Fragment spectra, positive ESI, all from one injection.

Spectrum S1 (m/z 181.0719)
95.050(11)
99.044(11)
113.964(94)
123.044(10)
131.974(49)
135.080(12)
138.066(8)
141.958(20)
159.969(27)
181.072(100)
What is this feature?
Ion formula probably C7H9N4O2+. Much of the strong signal is not assigned to this ion. Elutes at 0.7 min.

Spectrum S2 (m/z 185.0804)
81.070(44) C6H9+
102.092(45)
109.065(48) C7H9O+ (loss of C2H4O3)
117.980(55)
125.060(100) C7H9O2+ (loss of C2H4O2)
126.091(67)
139.075(46) C8H11O2+ (loss of CH2O2)
140.072(43)
141.091(43) C8H13O2+ (loss of CO2)
163.940(50)
What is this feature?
Ion formula probably C9H13O4+. Elutes at 0.7 min.

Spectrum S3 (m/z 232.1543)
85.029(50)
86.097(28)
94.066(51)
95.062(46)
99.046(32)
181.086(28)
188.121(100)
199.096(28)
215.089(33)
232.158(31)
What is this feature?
Composition C11H22NO4+; not identified further. Much of the strong signal is not assigned to this ion. Elutes at 0.7 min.

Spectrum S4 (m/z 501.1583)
137.061(3)
140.070(5)
206.058(4) C11H10O4+•
207.065(2) C11H11O4+
228.816(1)
317.084(16) C11H18NaO9+
336.215(1)
369.121(1)
392.080(1)
501.157(100) precursor
What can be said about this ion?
Ion formula probably C20H30NaO13+. This scan alone may not settle the call. Elutes at 0.7 min.
Structure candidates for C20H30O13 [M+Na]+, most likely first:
- Kelampayoside A, COc1cc(OC2OC(COC3OCC(O)(CO)C3O)C(O)C(O)C2O)cc(OC)c1OC: 14%
- COc1cc(OC2OC(COC3OCC(O)C(O)C3O)C(O)C(O)C2O)cc(OC)c1OC: 3%
- not listed: 83%

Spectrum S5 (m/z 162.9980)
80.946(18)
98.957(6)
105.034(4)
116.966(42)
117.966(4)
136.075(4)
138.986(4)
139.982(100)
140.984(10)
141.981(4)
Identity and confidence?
Reads as inorganic or metal-containing ion. Elutes at 0.8 min.

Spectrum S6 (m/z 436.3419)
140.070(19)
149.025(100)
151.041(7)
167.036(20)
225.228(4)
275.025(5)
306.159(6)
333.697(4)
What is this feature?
Ion formula probably C26H46NO4+. This scan alone may not settle the call. Elutes at 0.8 min.

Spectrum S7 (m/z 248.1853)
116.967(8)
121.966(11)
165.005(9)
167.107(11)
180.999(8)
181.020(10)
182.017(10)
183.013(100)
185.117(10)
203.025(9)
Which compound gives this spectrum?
Ion formula probably C12H26NO4+. This scan alone may not settle the call. Much of the strong signal is not assigned to this ion. Elutes at 0.8 min.

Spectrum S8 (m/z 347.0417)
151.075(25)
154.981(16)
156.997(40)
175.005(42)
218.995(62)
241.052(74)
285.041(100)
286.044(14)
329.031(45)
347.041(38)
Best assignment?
Reads as metal adduct ion. Elutes at 0.8 min.

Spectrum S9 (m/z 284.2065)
89.060(57) C4H9O2+
90.063(3)
133.086(49) C6H13O3+
134.089(4)
151.096(5) C6H15O4+
177.112(9)
195.123(4)
239.149(100) C10H23O6+ (loss of C2H7N)
240.152(14)
284.207(2) precursor
What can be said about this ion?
Tentatively 3,6,9,12,15-Pentaoxaheptadecan-1-ol, CCOCCOCCOCCOCCOCCO (C12H26O6, [M+NH4]+). Class: Organooxygen compounds. Elutes at 0.9 min.
Structure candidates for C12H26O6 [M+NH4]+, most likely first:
- 3,6,9,12,15-Pentaoxaheptadecan-1-ol, CCOCCOCCOCCOCCOCCO: 55%
- not listed: 45%

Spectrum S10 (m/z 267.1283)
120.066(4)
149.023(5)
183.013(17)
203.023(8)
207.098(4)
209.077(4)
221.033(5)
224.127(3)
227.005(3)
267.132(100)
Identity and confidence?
Small ions: 120.066 C4H10NO3+. Formula: undetermined. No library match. Elutes at 0.9 min.

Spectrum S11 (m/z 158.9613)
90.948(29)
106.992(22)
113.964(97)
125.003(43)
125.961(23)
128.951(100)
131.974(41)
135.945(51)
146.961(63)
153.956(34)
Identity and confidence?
Reads as inorganic or metal-containing ion. Elutes at 0.9 min.

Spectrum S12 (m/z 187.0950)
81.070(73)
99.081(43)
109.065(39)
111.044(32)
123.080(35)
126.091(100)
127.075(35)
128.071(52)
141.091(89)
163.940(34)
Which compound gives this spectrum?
Precursor loses CH2O2 to 141.091, C2H4O2 to 127.075, CH2O2 + H2O to 123.080. Small ions: 111.044 C6H7O2+, 109.065 C7H9O+, 99.081 C6H11O+. Formula: undetermined. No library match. Elutes at 0.9 min.

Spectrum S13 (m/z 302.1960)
81.070(6) C6H9+
84.081(4)
102.092(100) C5H12NO+
103.095(6)
123.044(7) C7H7O2+
123.117(27) C9H15+
139.039(3)
147.044(3)
151.039(15) C8H7O3+
302.196(73) precursor
What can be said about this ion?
Likely CC1(C)CC(OC(=O)CCC(=O)O)CC(C)(C)N1CCO (C15H27NO5, [M+H]+). Elutes at 0.9 min.
Structure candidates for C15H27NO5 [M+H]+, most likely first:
- CC1(C)CC(OC(=O)CCC(=O)O)CC(C)(C)N1CCO: 71%
- not listed: 29%

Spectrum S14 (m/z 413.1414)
118.088(3)
140.068(21)
181.051(2)
185.044(3) C8H9O5+
189.053(2) C9H10NaO3+
250.081(7) C11H15NaO5+•
251.088(16) C11H16NaO5+
252.097(4)
301.144(2)
413.141(100) precursor
What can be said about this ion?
Ion C17H26NaO10+, likely [M+Na]+ of C17H26O10; structure open. Elutes at 0.9 min.
Structure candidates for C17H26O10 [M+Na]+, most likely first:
- COc1cc(CC(O)CO)cc(OC)c1OC1OC(CO)C(O)C(O)C1O: 48%
- not listed: 52%

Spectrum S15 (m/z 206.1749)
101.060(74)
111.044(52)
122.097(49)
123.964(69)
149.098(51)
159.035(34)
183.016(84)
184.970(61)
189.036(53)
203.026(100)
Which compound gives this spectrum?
Ion formula probably C10H24NO3+. Much of the strong signal is not assigned to this ion. Elutes at 0.9 min.

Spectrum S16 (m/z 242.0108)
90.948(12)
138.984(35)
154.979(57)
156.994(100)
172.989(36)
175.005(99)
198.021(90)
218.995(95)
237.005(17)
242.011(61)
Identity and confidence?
Likely iron adduct ion: FeC8H12NO4+. Elutes at 0.9 min.

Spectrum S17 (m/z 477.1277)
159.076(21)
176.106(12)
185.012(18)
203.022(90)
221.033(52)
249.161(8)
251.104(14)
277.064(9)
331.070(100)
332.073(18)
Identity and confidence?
Reads as metal adduct ion. Elutes at 0.9 min.

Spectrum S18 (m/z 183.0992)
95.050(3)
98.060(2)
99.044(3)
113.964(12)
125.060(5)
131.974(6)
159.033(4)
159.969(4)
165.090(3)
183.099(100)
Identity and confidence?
Composition C6H11N6O+; not identified further. Possibly formed in the source. Elutes at 0.9 min.

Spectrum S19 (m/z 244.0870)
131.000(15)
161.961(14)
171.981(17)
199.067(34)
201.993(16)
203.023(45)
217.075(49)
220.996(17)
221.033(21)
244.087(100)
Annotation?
Precursor loses CH3NO to 199.067. Formula: undetermined. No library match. Elutes at 0.9 min.

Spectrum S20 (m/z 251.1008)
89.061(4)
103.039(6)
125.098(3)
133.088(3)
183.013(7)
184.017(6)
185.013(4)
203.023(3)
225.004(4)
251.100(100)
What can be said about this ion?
Ion formula probably C10H16N2NaO4+. This scan alone may not settle the call. Elutes at 0.9 min.

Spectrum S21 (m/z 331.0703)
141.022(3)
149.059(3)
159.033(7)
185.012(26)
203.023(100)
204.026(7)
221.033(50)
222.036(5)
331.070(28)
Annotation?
Precursor loses C6H10O4 to 185.012. Tentative formulas, best first: C11H15N4O6S+ (82% of fragment height). Top candidate: [M+H]+ of C11H14N4O6S. If C11H15N4O6S+: peaks explained: 221.033 C5H9N4O4S+, 185.012 C4H9O6S+, 159.033 C4H7N4OS+. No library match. Elutes at 0.9 min.

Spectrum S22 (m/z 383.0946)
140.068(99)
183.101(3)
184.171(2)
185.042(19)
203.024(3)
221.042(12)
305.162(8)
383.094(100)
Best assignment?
Composition C15H20NaO10+; not identified further. Elutes at 0.9 min.

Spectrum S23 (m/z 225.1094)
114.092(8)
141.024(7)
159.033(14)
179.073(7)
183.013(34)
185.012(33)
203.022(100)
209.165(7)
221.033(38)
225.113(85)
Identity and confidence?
Formula: undetermined. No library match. Elutes at 1.0 min.

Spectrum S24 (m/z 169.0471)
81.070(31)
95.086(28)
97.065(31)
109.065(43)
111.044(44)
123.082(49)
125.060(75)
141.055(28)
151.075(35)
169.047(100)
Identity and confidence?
Ion C6H10NaO4+, likely [M+Na]+ of C6H10O4; structure open. Elutes at 1.0 min.

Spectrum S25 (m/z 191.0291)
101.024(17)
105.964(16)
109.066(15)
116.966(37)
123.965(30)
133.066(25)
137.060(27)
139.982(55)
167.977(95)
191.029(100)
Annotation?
Likely calcium adduct ion: CaC5H13NO2S+. Elutes at 1.0 min.

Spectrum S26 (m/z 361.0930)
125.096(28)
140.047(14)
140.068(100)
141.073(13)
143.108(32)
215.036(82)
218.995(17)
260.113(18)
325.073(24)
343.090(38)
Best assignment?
Precursor loses 2 H2O to 325.073, C6H10O4 to 215.036. Formula: undetermined. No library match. Elutes at 1.0 min.

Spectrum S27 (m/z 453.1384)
123.044(48) C7H7O2+
139.039(100) C7H7O3+
140.043(8)
140.070(6)
147.044(11) C9H7O2+
151.041(5)
165.055(24) C9H9O3+
207.065(6) C11H11O4+
291.086(30) C15H15O6+
292.094(5)
What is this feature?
Tentatively Catechin 7-O-glucopyranoside, OCC1OC(Oc2cc(O)c3c(c2)OC(c2ccc(O)c(O)c2)C(O)C3)C(O)C(O)C1O or a related isomer (C21H24O11, [M+H]+). Elutes at 1.0 min.
Structure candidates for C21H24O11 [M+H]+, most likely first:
- Catechin 7-O-glucopyranoside, OCC1OC(Oc2cc(O)c3c(c2)OC(c2ccc(O)c(O)c2)C(O)C3)C(O)C(O)C1O: 50%
- Catechin-5-O-glucoside, OCC1OC(Oc2cc(O)cc3c2CC(O)C(c2ccc(O)c(O)c2)O3)C(O)C(O)C1O: 17%
- Catechin 4'-O-glucopyranoside, OCC1OC(Oc2ccc(C3Oc4cc(O)cc(O)c4CC3O)cc2O)C(O)C(O)C1O: 7%
- Catechin 3'-glucoside, OCC1OC(Oc2cc(C3Oc4cc(O)cc(O)c4CC3O)ccc2O)C(O)C(O)C1O: 5%
- not listed: 21%

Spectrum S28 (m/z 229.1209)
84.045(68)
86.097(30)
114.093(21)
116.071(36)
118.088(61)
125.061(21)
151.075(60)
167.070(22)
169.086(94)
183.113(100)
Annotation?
Precursor loses C6H6 to 151.075. Small ions: 86.097 C5H12N+. Often a marker: 86.097 (leucine or isoleucine immonium); isomers are possible. Formula: undetermined. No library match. Elutes at 1.0 min.

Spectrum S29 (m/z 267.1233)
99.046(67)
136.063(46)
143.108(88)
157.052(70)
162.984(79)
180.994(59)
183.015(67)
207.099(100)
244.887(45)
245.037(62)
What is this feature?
Formula: undetermined. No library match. Elutes at 1.0 min.

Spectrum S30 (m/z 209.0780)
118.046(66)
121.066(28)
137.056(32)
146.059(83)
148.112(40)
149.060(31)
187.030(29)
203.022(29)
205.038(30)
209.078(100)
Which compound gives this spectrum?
Ion formula probably C9H14NaO4+. This scan alone may not settle the call. Much of the strong signal is not assigned to this ion. Elutes at 1.1 min.

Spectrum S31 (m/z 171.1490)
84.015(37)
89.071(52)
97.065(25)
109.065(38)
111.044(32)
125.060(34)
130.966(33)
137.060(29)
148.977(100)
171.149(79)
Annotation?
Ion formula probably C9H19N2O+. This scan alone may not settle the call. Much of the strong signal is not assigned to this ion. Elutes at 1.1 min.

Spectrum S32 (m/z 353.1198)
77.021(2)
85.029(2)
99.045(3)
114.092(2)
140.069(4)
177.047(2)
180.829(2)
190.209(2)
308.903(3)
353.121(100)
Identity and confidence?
Ion formula probably C15H22NaO8+. This scan alone may not settle the call. Elutes at 1.1 min.

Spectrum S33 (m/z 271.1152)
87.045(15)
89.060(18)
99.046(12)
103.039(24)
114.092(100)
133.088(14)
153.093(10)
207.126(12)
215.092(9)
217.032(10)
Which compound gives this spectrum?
Small ions: 114.092 C6H12NO+, 103.039 C4H7O3+, 89.060 C4H9O2+. Often a marker: 89.060 (polyethylene glycol unit); isomers are possible. Formula: undetermined. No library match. Elutes at 1.1 min.

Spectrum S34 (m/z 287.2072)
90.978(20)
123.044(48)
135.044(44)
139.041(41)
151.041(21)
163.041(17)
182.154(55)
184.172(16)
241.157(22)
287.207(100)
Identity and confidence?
Formula: undetermined. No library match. Elutes at 1.1 min.

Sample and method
Listed for the study as a whole: Homo sapiens, environmental samples
Acquired on: Orbitrap (Q-Exactive)
Preparation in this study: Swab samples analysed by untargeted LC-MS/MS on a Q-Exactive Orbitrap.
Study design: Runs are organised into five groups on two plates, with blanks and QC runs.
Material: swab
